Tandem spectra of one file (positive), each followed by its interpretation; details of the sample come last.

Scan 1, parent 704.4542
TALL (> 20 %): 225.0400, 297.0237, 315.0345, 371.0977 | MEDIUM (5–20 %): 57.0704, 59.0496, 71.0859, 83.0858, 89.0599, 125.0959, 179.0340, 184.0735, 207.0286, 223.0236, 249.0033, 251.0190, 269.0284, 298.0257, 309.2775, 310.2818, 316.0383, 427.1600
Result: By mass alone: 89.0599 C4H9O2+, 83.0858 C6H11+, 71.0859 C5H11+, 59.0496 C3H7O+, 57.0704 C4H9+. Candidate ion formulas, none certain: C36H67NO10P+ (score 0.08, explains 100%). Eluted at 5.6 min.

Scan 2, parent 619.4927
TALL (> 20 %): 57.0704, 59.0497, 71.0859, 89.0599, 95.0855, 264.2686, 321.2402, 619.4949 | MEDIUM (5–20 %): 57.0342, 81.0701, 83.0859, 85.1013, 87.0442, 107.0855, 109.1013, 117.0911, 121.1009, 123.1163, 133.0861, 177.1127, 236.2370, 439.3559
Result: Likely formula C36H68O6 ([M+Na]+, ion C36H68NaO6+). This scan alone may not settle the call. Eluted at 5.7 min.
Peak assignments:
  57.0342: C3H5O+
  57.0704: C4H9+
  59.0497: C3H7O+
  71.0859: C5H11+
  81.0701: C6H9+
  83.0859: C6H11+
  85.1013: C6H13+
  87.0442: C4H7O2+
  95.0855: C7H11+
  107.0855: C8H11+
  109.1013: C8H13+
  117.0911: C6H13O2+
  121.1009: C9H13+
  123.1163: C9H15+
  321.2402: C18H34NaO3+
  619.4949: C36H68NaO6+ precursor

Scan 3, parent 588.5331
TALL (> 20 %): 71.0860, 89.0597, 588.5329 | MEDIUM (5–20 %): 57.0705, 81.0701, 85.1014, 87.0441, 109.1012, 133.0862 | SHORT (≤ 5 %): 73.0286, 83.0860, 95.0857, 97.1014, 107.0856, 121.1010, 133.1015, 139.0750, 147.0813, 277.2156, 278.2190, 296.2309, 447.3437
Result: Best ion formula, uncertain: C36H71NNaO3+. Eluted at 5.7 min.
Peak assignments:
  57.0705: C4H9+
  71.0860: C5H11+
  73.0286: C3H5O2+
  81.0701: C6H9+
  83.0860: C6H11+
  85.1014: C6H13+
  87.0441: C4H7O2+
  95.0857: C7H11+
  97.1014: C7H13+
  107.0856: C8H11+
  109.1012: C8H13+
  121.1010: C9H13+
  133.1015: C10H13+
  139.0750: C8H11O2+
  147.0813: C10H11O+
  588.5329: C36H71NNaO3+ precursor

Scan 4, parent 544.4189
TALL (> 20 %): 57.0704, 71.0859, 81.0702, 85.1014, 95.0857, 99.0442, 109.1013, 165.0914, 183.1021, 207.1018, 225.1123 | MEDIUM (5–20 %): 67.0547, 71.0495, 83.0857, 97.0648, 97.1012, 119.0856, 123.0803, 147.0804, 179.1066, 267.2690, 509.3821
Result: Likely formula C30H54O7 ([M+NH4]+, ion C30H58NO7+). Eluted at 5.7 min.
Peak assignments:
  57.0704: C4H9+
  67.0547: C5H7+
  71.0495: C4H7O+
  71.0859: C5H11+
  81.0702: C6H9+
  83.0857: C6H11+
  85.1014: C6H13+
  95.0857: C7H11+
  97.0648: C6H9O+
  97.1012: C7H13+
  99.0442: C5H7O2+
  109.1013: C8H13+
  119.0856: C9H11+
  123.0803: C8H11O+
  147.0804: C10H11O+
  165.0914: C10H13O2+
  179.1066: C11H15O2+
  183.1021: C10H15O3+
  207.1018: C12H15O3+
  225.1123: C12H17O4+
  267.2690: C18H35O+
  509.3821: C30H53O6+ (loss of H2O + NH3)

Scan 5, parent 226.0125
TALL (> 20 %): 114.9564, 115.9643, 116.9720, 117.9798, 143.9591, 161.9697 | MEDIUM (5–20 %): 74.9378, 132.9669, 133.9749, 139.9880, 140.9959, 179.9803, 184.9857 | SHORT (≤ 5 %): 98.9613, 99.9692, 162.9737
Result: Likely inorganic or metal-containing ion. Eluted at 5.7 min.

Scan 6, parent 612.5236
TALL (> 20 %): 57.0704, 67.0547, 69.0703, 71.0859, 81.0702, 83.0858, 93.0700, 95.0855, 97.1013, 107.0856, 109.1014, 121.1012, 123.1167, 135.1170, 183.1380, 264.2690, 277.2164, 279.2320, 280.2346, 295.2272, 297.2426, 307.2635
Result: Best ion formula, uncertain: C36H70NO6+. Eluted at 5.7 min.
Peak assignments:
  57.0704: C4H9+
  67.0547: C5H7+
  69.0703: C5H9+
  71.0859: C5H11+
  81.0702: C6H9+
  83.0858: C6H11+
  93.0700: C7H9+
  95.0855: C7H11+
  97.1013: C7H13+
  107.0856: C8H11+
  109.1014: C8H13+
  121.1012: C9H13+
  123.1167: C9H15+
  135.1170: C10H15+
  183.1380: C11H19O2+
  264.2690: C18H34N+
  277.2164: C18H29O2+
  279.2320: C18H31O2+
  295.2272: C18H31O3+
  297.2426: C18H33O3+
  307.2635: C20H35O2+

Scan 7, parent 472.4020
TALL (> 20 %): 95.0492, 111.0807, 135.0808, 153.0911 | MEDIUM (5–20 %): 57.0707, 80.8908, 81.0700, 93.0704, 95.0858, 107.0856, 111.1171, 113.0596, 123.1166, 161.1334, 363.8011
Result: Best ion formula, uncertain: C27H54NO5+. This scan alone may not settle the call. Eluted at 5.7 min.
Peak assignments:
  57.0707: C4H9+
  81.0700: C6H9+
  93.0704: C7H9+
  95.0492: C6H7O+
  95.0858: C7H11+
  107.0856: C8H11+
  111.0807: C7H11O+
  111.1171: C8H15+
  113.0596: C6H9O2+
  123.1166: C9H15+
  135.0808: C9H11O+
  153.0911: C9H13O2+
  161.1334: C12H17+

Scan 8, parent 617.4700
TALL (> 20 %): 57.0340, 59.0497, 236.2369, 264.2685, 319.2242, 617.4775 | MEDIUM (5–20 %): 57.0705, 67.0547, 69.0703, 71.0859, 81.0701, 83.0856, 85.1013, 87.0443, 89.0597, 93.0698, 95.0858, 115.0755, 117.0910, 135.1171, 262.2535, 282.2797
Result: By mass alone: 135.1171 C10H15+, 95.0858 C7H11+, 93.0698 C7H9+, 89.0597 C4H9O2+, 87.0443 C4H7O2+, 85.1013 C6H13+, 83.0856 C6H11+, 81.0701 C6H9+, 71.0859 C5H11+, 69.0703 C5H9+, 67.0547 C5H7+, 59.0497 C3H7O+, 57.0705 C4H9+, 57.0340 C3H5O+. Commonly read as 89.0597 (polyethylene glycol unit), though other structures fit. Eluted at 5.7 min.

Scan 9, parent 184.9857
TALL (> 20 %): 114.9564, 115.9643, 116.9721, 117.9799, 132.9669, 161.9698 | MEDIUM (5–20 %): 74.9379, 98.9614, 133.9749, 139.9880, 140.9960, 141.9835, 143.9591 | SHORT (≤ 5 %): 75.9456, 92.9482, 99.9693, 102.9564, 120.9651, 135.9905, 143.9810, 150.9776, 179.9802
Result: Likely inorganic or metal-containing ion. Eluted at 5.7 min.

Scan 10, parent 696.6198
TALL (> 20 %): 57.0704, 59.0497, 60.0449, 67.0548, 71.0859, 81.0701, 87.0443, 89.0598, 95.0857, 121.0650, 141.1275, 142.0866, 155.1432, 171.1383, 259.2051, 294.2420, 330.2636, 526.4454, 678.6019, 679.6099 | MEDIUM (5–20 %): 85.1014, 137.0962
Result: By mass alone: 95.0857 C7H11+, 89.0598 C4H9O2+, 87.0443 C4H7O2+, 85.1014 C6H13+, 81.0701 C6H9+, 71.0859 C5H11+, 67.0548 C5H7+, 60.0449 C2H6NO+, 59.0497 C3H7O+, 57.0704 C4H9+. Commonly read as 89.0598 (polyethylene glycol unit), though other structures fit. Eluted at 5.8 min.

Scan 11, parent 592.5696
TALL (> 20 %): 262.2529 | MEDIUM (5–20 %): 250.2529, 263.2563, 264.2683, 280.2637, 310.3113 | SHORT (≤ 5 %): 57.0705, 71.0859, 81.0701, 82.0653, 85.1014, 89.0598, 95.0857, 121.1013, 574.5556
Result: A weak lead: Cer 38:2;O2, C38H73NO3, [M+H]+. Eluted at 5.8 min.
Peak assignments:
  81.0701: C6H9+
  95.0857: C7H11+
  250.2529: C17H32N+
  262.2529: C18H32N+
  264.2683: C18H34N+
  280.2637: C18H34NO+
  310.3113: C20H40NO+

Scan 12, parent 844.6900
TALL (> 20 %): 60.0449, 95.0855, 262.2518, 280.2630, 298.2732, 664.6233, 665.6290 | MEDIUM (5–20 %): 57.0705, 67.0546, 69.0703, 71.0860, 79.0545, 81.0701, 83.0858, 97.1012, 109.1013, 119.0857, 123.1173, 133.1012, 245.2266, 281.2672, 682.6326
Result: A weak lead: HexCer 42:1;O4, C48H93NO10, [M+H]+. Eluted at 5.8 min.
Peak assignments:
  57.0705: C4H9+
  60.0449: C2H6NO+
  67.0546: C5H7+
  69.0703: C5H9+
  71.0860: C5H11+
  79.0545: C6H7+
  81.0701: C6H9+
  83.0858: C6H11+
  95.0855: C7H11+
  97.1012: C7H13+
  109.1013: C8H13+
  119.0857: C9H11+
  123.1173: C9H15+
  133.1012: C10H13+
  245.2266: C18H29+
  262.2518: C18H32N+
  280.2630: C18H34NO+
  298.2732: C18H36NO2+
  664.6233: C42H82NO4+
  682.6326: C42H84NO5+

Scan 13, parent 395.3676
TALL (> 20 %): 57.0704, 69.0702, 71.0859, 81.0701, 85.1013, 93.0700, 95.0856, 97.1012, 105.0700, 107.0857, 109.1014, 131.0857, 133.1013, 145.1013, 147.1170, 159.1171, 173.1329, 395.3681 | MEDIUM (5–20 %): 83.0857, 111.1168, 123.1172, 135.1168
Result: Likely formula C29H50O2 ([M+H-2H2O]+, ion C29H47+). Class: Steroids and steroid derivatives. Eluted at 5.8 min.
Peak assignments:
  57.0704: C4H9+
  69.0702: C5H9+
  71.0859: C5H11+
  81.0701: C6H9+
  83.0857: C6H11+
  85.1013: C6H13+
  93.0700: C7H9+
  95.0856: C7H11+
  97.1012: C7H13+
  105.0700: C8H9+
  107.0857: C8H11+
  109.1014: C8H13+
  111.1168: C8H15+
  123.1172: C9H15+
  131.0857: C10H11+
  133.1013: C10H13+
  135.1168: C10H15+
  145.1013: C11H13+
  147.1170: C11H15+
  159.1171: C12H15+
  173.1329: C13H17+
  395.3681: C29H47+ precursor

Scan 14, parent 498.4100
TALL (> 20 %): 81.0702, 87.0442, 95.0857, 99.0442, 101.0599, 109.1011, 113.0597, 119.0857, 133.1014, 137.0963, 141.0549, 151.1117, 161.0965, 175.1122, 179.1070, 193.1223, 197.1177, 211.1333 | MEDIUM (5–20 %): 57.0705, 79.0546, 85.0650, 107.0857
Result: By mass alone: 133.1014 C10H13+, 119.0857 C9H11+, 109.1011 C8H13+, 107.0857 C8H11+, 95.0857 C7H11+, 87.0442 C4H7O2+, 81.0702 C6H9+, 79.0546 C6H7+, 57.0705 C4H9+. Eluted at 5.8 min.

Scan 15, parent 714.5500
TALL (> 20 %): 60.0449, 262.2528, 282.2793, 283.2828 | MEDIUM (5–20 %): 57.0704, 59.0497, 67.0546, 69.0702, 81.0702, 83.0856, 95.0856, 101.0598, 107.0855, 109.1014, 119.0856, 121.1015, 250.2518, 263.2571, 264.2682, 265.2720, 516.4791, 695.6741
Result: A weak lead: HexCer 34:2;O3, C40H75NO9, [M+H]+. Eluted at 5.8 min.
Peak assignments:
  57.0704: C4H9+
  59.0497: C3H7O+
  60.0449: C2H6NO+
  67.0546: C5H7+
  69.0702: C5H9+
  81.0702: C6H9+
  83.0856: C6H11+
  95.0856: C7H11+
  101.0598: C5H9O2+
  107.0855: C8H11+
  109.1014: C8H13+
  119.0856: C9H11+
  121.1015: C9H13+
  250.2518: C17H32N+
  262.2528: C18H32N+
  264.2682: C18H34N+
  282.2793: C18H36NO+
  516.4791: C34H62NO2+

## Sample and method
Organism: Homo sapiens
Mass spectrometer: Q Exactive
Sample: method: C18 reverse phase, positive ESI, Q Exactive; material: feces; extract: ethanol-water (9:1); time: day 4
Repository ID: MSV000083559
